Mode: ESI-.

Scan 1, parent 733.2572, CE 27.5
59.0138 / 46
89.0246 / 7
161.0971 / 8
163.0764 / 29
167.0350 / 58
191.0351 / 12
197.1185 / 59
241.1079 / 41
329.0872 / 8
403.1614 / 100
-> Tentative formulas, best first: C32H45O19- 0.81. Assuming C32H45O19-: assigned ions: 403.1614 C18H27O10-, 329.0872 C14H17O9-, 241.1079 C12H17O5-, 197.1185 C11H17O3-, 191.0351 C10H7O4-, 167.0350 C8H7O4-, 163.0764 C10H11O2-, 161.0971 C11H13O-, 89.0246 C3H5O3-, 59.0138 C2H3O2-. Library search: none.

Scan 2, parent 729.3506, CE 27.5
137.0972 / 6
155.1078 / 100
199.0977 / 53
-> Small ions: 155.1078 C9H15O2-, 137.0972 C9H13O-. Tentative formulas, best first: C39H53O13- 0.38; C40H49N4O9- 0.08. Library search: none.

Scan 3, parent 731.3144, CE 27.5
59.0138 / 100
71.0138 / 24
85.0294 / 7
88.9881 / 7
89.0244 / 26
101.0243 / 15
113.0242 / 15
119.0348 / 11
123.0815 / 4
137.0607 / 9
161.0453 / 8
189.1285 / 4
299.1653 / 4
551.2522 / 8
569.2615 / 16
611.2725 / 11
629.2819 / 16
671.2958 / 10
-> Tentative composition C34H51O17-.
Peaks:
  629.2819: C30H45O14-
  611.2725: C30H43O13-
  569.2615: C28H41O12-
  299.1653: C19H23O3-
  189.1285: C13H17O-
  161.0453: C6H9O5-
  137.0607: C8H9O2-
  123.0815: C8H11O-
  119.0348: C4H7O4-
  113.0242: C5H5O3-
  101.0243: C4H5O3-
  89.0244: C3H5O3-
  88.9881: C2HO4-
  85.0294: C4H5O2-
  71.0138: C3H3O2-
  59.0138: C2H3O2-

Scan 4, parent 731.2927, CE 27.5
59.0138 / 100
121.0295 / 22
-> Tentative composition C37H47O15-.
Peaks:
  121.0295: C7H5O2-
  59.0138: C2H3O2-

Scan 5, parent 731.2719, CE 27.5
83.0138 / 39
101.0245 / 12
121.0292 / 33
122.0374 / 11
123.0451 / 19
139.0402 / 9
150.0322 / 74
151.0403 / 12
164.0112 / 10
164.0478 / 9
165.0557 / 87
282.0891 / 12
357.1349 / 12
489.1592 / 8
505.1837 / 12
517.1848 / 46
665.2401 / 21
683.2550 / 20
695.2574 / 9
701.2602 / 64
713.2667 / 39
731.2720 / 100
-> Small ions: 139.0402 C7H7O3-, 123.0451 C7H7O2-, 121.0292 C7H5O2-, 101.0245 C4H5O3-, 83.0138 C4H3O2-. No confident formula. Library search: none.

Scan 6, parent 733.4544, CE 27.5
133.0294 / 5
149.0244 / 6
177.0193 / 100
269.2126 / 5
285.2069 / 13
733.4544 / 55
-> Tentative formulas, best first: C41H65O11- 0.67; C42H61N4O7- 0.09. Assuming C41H65O11-: main product ions: 285.2069 C16H29O4-, 269.2126 C16H29O3-, 177.0193 C9H5O4-, 149.0244 C8H5O3-, 133.0294 C8H5O2-. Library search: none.

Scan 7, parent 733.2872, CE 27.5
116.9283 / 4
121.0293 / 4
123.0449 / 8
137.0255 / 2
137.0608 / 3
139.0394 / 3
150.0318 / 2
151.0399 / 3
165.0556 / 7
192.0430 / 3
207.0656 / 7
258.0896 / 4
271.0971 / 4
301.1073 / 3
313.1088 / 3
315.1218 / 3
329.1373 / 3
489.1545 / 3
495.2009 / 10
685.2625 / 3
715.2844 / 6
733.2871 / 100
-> Ion C40H45O13-, likely [M-H]- of C40H46O13; structure open.
Peaks:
  733.2871: C40H45O13- (precursor)
  489.1545: C28H25O8-
  313.1088: C18H17O5-
  271.0971: C16H15O4-
  258.0896: C15H14O4-•
  207.0656: C11H11O4-
  192.0430: C10H8O4-•
  165.0556: C9H9O3-
  151.0399: C8H7O3-
  150.0318: C8H6O3-•
  139.0394: C7H7O3-
  137.0608: C8H9O2-
  137.0255: C7H5O3-
  123.0449: C7H7O2-
  121.0293: C7H5O2-

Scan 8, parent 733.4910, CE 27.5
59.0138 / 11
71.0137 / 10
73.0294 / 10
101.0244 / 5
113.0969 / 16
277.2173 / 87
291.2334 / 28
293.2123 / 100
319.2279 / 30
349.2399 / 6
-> Small ions: 113.0969 C7H13O-, 101.0244 C4H5O3-, 73.0294 C3H5O2-, 71.0137 C3H3O2-, 59.0138 C2H3O2-. Tentative formulas, best first: C43H65N4O6- 0.13. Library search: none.

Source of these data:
Source given for the study: Taxus wallichiana var. chinensis
MS platform: Q Exactive
Title: Reference metabolome of Taxus wallichiana var. chinensis, several tissues, redundant spectra removed
